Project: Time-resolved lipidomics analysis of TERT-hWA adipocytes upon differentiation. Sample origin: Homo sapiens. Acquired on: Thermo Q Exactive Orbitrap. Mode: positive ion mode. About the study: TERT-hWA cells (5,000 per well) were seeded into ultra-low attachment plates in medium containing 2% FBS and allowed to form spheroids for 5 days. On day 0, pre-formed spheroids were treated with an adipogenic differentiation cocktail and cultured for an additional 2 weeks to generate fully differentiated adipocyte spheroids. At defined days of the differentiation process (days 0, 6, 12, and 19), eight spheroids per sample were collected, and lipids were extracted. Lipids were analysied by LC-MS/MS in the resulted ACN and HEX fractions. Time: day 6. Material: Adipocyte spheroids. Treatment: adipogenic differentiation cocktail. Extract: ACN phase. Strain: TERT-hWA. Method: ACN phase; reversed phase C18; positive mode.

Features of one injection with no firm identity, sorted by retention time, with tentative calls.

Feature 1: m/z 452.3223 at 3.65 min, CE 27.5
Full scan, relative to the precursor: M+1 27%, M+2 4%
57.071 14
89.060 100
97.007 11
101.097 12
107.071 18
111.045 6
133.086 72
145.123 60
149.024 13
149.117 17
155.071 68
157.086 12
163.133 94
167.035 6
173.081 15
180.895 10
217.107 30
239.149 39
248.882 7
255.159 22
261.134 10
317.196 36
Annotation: [M+NH4]+ of C22H42O8, probably Bis[2-(2-butoxyethoxy)ethyl] hexandioate, CCCCOCCOCCOC(=O)CCCCC(=O)OCCOCCOCCCC.
Possible structures for C22H42O8 [M+NH4]+ (probability): Bis[2-(2-butoxyethoxy)ethyl] hexandioate, CCCCOCCOCCOC(=O)CCCCC(=O)OCCOCCOCCCC, p=0.71; other, p=0.29
Fragment ions: 239.149 C10H23O6+; 217.107 C10H17O5+; 173.081 C8H13O4+; 167.035 C8H7O4+; 163.133 C8H19O3+ (piece *OCCOCCOCCCC); 157.086 C8H13O3+; 155.071 C8H11O3+; 149.117 C7H17O3+; 149.024 C8H5O3+; 145.123 C8H17O2+ (piece *CCOCCOCCCC); 133.086 C6H13O3+; 111.045 C6H7O2+; 107.071 C4H11O3+; 101.097 C6H13O+ (piece *CCOCCCC); 89.060 C4H9O2+; 57.071 C4H9+ (piece *CCCC)

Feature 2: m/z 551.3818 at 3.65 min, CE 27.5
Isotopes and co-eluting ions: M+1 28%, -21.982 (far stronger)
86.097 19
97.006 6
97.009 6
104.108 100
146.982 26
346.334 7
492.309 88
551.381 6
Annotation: Neutral losses: C3H9N to 492.309. Low-mass fragments fit 104.108 C5H14NO+, 86.097 C5H12N+. Possible markers: 104.108 (choline), 86.097 (leucine or isoleucine immonium).

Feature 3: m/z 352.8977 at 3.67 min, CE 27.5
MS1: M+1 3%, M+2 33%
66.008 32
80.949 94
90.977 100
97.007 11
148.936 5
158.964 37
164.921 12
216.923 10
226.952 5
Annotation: Reads as inorganic or metal-containing ion.

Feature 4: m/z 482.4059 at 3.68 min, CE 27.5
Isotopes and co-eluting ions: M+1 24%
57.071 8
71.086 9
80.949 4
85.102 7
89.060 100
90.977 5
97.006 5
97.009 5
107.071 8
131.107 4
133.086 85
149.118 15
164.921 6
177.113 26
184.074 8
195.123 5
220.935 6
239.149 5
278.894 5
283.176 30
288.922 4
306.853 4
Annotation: Likely formula C25H52O7 ([M+NH4]+, ion C25H56NO7+). Likely class: Organooxygen compounds.
Possible structures for C25H52O7 [M+NH4]+ (probability): CCCCCCCCCCCCCOCCOCCOCCOCCOCCOCCO, p=0.27; CCCCCCCCCCCC(C)OCCOCCOCCOCCOCCOCCO (in silico), p=0.08; other, p=0.65
Fragment ions: 283.176 C12H27O7+; 239.149 C10H23O6+; 195.123 C8H19O5+; 149.118 C7H17O3+; 131.107 C7H15O2+; 107.071 C4H11O3+; 85.102 C6H13+; 71.086 C5H11+; 57.071 C4H9+

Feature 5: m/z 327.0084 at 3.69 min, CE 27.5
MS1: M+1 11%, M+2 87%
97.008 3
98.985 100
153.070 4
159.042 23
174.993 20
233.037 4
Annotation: Best ion formula, uncertain: C9H19Cl3O4P+.

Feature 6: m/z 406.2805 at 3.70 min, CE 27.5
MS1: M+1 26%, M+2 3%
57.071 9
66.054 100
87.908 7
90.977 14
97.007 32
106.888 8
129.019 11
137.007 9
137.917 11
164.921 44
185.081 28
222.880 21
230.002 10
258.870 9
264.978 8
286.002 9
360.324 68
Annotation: Best ion formula, uncertain: C20H40NO7+. This spectrum alone may not be enough to confirm it. Much of the strong signal is not assigned to this ion.

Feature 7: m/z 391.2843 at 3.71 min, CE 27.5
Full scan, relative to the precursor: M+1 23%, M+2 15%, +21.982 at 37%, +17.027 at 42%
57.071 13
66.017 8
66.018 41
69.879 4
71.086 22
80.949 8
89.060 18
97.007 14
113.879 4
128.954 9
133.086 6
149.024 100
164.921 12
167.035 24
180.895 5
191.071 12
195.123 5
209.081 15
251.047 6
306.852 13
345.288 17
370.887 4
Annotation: Best ion formula, uncertain: C24H39O4+.
Fragment ions: 209.081 C11H13O4+; 191.071 C11H11O3+; 167.035 C8H7O4+; 149.024 C8H5O3+; 71.086 C5H11+; 57.071 C4H9+

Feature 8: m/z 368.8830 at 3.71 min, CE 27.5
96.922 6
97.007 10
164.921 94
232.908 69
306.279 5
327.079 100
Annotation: Reads as inorganic or metal-containing ion. The spectrum may be mixed.

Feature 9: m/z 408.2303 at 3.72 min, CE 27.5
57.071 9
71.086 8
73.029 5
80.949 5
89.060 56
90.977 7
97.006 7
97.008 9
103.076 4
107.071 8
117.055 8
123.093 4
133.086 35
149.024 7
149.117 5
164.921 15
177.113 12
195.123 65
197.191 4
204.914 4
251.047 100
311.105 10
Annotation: Low-mass fragments fit 149.117 C7H17O3+, 133.086 C6H13O3+, 117.055 C5H9O3+, 107.071 C4H11O3+, 89.060 C4H9O2+. Possible markers: 133.086 (polyethylene glycol unit), 89.060 (polyethylene glycol unit). The spectrum may be mixed.

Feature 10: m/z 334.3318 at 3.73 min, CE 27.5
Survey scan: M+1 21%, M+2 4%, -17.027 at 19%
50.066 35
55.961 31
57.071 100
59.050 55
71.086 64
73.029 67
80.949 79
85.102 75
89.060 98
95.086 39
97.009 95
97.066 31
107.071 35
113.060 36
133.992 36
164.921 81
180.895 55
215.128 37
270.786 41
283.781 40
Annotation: Best ion formula, uncertain: C19H44NO3+. This scan alone may not settle the call.

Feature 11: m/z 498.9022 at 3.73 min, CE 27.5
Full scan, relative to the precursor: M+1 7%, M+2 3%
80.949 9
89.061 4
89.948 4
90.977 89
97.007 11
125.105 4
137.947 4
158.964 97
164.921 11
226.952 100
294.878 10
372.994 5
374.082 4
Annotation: Probably not a sample metabolite as such: salt cluster ion, C7H3O10F6Na6+.

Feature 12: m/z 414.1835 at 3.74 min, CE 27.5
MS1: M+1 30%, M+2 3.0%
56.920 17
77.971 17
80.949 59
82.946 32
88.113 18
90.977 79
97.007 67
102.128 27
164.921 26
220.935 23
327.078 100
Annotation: Low-mass fragments fit 102.128 C6H16N+, 88.113 C5H14N+.

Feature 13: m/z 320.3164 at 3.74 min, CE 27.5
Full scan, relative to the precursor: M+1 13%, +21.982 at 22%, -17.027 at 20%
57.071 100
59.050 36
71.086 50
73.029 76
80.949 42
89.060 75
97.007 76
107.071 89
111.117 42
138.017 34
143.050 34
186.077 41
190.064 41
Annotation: Likely formula C18H38O3 ([M+NH4]+, ion C18H42NO3+).
Possible structures for C18H38O3 [M+NH4]+ (probability): 2-(2-tetradecoxyethoxy)ethanol, CCCCCCCCCCCCCCOCCOCCO, p=0.32; other, p=0.68
Fragment ions: 111.117 C8H15+; 107.071 C4H11O3+; 73.029 C3H5O2+; 71.086 C5H11+; 59.050 C3H7O+; 57.071 C4H9+

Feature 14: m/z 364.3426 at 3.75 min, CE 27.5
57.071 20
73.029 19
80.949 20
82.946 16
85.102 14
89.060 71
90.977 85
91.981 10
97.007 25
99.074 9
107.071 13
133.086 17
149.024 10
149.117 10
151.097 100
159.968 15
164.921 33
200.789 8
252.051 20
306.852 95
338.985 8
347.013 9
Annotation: [M+NH4]+ of C20H42O4; a weak lead is 2-[2-(2-tetradecoxyethoxy)ethoxy]ethanol, CCCCCCCCCCCCCCOCCOCCOCCO or something close to it. Much of the strong signal is not assigned to this ion. The spectrum may be mixed.

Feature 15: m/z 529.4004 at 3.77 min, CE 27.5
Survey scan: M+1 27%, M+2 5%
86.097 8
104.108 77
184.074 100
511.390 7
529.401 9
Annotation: Tentative formulas, best first: C32H53N2O4+ (score 0.89, explains 82%). Top candidate: [M+H]+ of C32H52N2O4. If C32H53N2O4+: fragment formulas: 511.390 C32H51N2O3+, 104.108 C5H14NO+, 86.097 C5H12N+.

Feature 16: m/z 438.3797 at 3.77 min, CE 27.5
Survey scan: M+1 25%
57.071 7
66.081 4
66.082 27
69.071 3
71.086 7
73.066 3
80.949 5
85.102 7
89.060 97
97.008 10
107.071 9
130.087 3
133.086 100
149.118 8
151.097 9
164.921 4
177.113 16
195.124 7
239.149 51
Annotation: Likely formula C23H48O6 ([M+NH4]+, ion C23H52NO6+). Likely class: Organooxygen compounds.
Possible structures for C23H48O6 [M+NH4]+ (probability): 2-[2-[2-[2-(2-tridecoxyethoxy)ethoxy]ethoxy]ethoxy]ethanol, CCCCCCCCCCCCCOCCOCCOCCOCCOCCO, p=0.13; CCCCCCCCCCCC(C)OCCOCCOCCOCCOCCO (in silico), p=0.08; CCCCCCCC(CCCCC)OCCOCCOCCOCCOCCO, p=0.03; other, p=0.76
Fragment ions: 239.149 C10H23O6+; 195.124 C8H19O5+; 151.097 C6H15O4+; 149.118 C7H17O3+; 107.071 C4H11O3+; 85.102 C6H13+; 71.086 C5H11+; 57.071 C4H9+

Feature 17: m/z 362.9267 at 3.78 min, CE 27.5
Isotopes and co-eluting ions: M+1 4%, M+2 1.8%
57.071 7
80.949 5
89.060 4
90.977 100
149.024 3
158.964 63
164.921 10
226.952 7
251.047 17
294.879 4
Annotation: Probably not a sample metabolite as such: salt cluster ion, C5H5O10Na6+.

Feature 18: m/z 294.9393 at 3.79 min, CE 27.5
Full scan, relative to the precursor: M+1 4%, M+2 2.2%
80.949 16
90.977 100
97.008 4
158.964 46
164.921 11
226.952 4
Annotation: Reads as inorganic or metal-containing ion.

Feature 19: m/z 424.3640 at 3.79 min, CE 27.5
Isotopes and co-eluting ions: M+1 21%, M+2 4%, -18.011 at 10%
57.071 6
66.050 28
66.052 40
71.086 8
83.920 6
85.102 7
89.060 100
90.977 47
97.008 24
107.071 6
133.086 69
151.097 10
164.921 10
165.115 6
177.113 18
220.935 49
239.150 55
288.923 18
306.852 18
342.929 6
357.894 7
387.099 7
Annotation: [M+NH4]+ of C22H46O6; a weak lead is Laureth-5, CCCCCCCCCCCCOCCOCCOCCOCCOCCO or something close to it. Likely class: Organooxygen compounds.
Possible structures for C22H46O6 [M+NH4]+ (probability): Laureth-5, CCCCCCCCCCCCOCCOCCOCCOCCOCCO, p=0.58; CCCCCCCCCCC(C)OCCOCCOCCOCCOCCO, p=0.11; other, p=0.31
Fragment ions: 239.150 C10H23O6+; 151.097 C6H15O4+; 107.071 C4H11O3+; 85.102 C6H13+; 71.086 C5H11+; 57.071 C4H9+

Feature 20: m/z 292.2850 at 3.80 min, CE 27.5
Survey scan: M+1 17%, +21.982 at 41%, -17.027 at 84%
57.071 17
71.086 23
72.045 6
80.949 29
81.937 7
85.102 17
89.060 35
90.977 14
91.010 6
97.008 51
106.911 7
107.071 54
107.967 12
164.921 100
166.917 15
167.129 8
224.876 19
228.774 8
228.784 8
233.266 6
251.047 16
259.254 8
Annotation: Composition C16H38NO3+; not identified further. This scan alone may not settle the call. Much of the strong signal is not assigned to this ion.

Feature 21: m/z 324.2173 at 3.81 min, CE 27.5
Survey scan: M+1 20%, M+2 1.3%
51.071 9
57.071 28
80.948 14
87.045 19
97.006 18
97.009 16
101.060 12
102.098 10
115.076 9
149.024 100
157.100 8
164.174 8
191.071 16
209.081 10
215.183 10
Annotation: Likely formula C18H26O4 ([M+NH4]+, ion C18H30NO4+). Likely class: Benzene and substituted derivatives. This scan alone may not settle the call.
Fragment ions: 209.081 C11H13O4+; 149.024 C8H5O3+; 115.076 C6H11O2+; 101.060 C5H9O2+; 87.045 C4H7O2+; 57.071 C4H9+

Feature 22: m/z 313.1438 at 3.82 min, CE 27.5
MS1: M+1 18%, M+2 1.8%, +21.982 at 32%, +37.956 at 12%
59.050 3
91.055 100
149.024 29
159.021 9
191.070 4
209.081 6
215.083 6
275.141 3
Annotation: Likely Benzyl butyl phthalate, CCCCOC(=O)c1ccccc1C(=O)OCc1ccccc1 or a close isomer (C19H20O4, [M+H]+). Likely class: Benzene and substituted derivatives.
Possible structures for C19H20O4 [M+H]+ (probability): Benzyl butyl phthalate, CCCCOC(=O)c1ccccc1C(=O)OCc1ccccc1, p=0.83; other, p=0.17
Fragment ions: 209.081 C11H13O4+; 149.024 C8H5O3+; 91.055 C7H7+
